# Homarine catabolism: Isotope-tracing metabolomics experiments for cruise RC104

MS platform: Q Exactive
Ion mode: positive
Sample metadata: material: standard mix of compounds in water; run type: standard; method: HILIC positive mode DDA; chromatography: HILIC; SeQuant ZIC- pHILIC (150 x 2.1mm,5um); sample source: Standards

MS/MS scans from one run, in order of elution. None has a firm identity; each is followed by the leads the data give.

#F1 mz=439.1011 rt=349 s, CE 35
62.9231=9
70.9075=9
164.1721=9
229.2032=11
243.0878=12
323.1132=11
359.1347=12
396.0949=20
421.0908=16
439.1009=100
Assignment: Tentative composition C17H20N4O8P+.

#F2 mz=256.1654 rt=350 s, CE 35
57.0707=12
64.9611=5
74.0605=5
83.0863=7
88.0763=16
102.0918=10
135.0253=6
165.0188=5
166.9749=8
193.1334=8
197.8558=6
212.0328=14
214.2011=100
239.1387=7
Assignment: Tentative composition C12H22N3O3+. A better scan would help confirm this.

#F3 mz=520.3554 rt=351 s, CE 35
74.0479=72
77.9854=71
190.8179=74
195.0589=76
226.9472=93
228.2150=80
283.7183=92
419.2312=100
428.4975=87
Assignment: Tentative composition C30H51NO4P+. A better scan would help confirm this. Much of the strong signal is not assigned to this ion.

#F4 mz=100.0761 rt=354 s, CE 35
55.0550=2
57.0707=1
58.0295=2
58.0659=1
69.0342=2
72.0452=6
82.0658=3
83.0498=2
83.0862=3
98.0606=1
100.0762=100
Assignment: Ion C5H10NO+, likely [M+H]+ of C5H9NO; structure open.
Peaks: 55.0550 = C4H7+; 57.0707 = C4H9+; 58.0295 = C2H4NO+; 58.0659 = C3H8N+; 69.0342 = C4H5O+; 72.0452 = C3H6NO+; 82.0658 = C5H8N+; 83.0498 = C5H7O+; 100.0762 = precursor
Candidates for C5H9NO [M+H]+, with the chance of each: 0.17 Butyl isocyanate, CCCCN=C=O; 0.07 4-ethylazetidin-2-one, CCC1CC(=O)N1; 0.76 not listed

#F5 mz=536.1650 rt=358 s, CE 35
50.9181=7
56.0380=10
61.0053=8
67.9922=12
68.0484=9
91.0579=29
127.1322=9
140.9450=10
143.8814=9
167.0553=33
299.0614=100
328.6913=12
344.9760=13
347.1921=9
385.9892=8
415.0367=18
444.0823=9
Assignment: Reads as siloxane background ion.

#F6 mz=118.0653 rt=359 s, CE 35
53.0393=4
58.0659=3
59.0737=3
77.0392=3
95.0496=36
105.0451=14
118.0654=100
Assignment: Tentative composition C8H8N+.

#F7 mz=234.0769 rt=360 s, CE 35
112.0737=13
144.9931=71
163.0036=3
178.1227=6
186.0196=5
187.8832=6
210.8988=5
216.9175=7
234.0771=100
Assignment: Tentatively C[N+](C)(CCO)CCCS(=O)(=O)[O-] (C7H17NO4S, [M+Na]+). Class: Organic sulfonic acids and derivatives.
Peaks: 112.0737 = C4H11NNaO+; 144.9931 = C3H6NaO3S+; 234.0771 = precursor
Candidates for C7H17NO4S [M+Na]+, with the chance of each: 0.54 C[N+](C)(CCO)CCCS(=O)(=O)[O-]; 0.46 not listed

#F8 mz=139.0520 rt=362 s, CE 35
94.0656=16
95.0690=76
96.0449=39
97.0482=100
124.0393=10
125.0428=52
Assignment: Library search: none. No formula scored well. By mass alone: 124.0393 C6H6NO2+, 96.0449 C5H6NO+. The spectrum may be mixed.

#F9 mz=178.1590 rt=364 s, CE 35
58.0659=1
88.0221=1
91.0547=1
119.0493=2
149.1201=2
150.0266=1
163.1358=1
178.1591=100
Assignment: Tentative composition C12H20N+.
Peaks: 58.0659 = C3H8N+; 91.0547 = C7H7+; 149.1201 = C10H15N+•; 163.1358 = C11H17N+•; 178.1591 = precursor
Candidates for C12H20N [M]+, with the chance of each: 0.29 trimethyl-(4-propylphenyl)azanium, CCCc1ccc([N+](C)(C)C)cc1; 0.71 not listed

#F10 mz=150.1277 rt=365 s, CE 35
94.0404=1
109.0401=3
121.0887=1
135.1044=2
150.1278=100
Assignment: Ion formula C10H16N+; adduct and structure open.

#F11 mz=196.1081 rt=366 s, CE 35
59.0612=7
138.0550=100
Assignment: Tentative composition C9H14N3O2+.
Peaks: 59.0612 = C2H7N2+; 138.0550 = C7H8NO2+

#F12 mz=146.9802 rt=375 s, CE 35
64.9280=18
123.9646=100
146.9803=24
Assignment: Reads as magnesium adduct ion (MgC2H4N2O2Cl+).

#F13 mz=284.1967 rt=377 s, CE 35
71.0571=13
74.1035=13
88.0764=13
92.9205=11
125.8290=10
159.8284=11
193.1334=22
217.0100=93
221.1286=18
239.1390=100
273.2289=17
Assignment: Tentative composition C14H26N3O3+. A better scan would help confirm this.

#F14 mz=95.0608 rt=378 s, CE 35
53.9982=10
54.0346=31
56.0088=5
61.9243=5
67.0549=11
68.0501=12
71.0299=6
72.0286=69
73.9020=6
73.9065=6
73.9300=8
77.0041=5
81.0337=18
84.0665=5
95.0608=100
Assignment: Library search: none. No formula scored well. By mass alone: 68.0501 C4H6N+. The spectrum may be mixed.

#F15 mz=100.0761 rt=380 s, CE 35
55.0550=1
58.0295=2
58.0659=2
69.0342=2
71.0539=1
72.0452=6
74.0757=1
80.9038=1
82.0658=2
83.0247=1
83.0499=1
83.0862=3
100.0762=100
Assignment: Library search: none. No formula scored well. Neutral losses: H2O to 82.0658, C2H4 to 72.0452, C2H2O to 58.0659, C3H6 to 58.0295.

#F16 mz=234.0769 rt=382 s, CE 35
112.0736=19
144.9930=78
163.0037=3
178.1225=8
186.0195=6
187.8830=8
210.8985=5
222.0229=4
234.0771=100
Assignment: Tentatively C[N+](C)(CCO)CCCS(=O)(=O)[O-] (C7H17NO4S, [M+Na]+). Class: Organic sulfonic acids and derivatives.
Peaks: 112.0736 = C4H11NNaO+; 144.9930 = C3H6NaO3S+; 163.0037 = C3H8NaO4S+; 234.0771 = precursor
Candidates for C7H17NO4S [M+Na]+, with the chance of each: 0.54 C[N+](C)(CCO)CCCS(=O)(=O)[O-]; 0.46 not listed
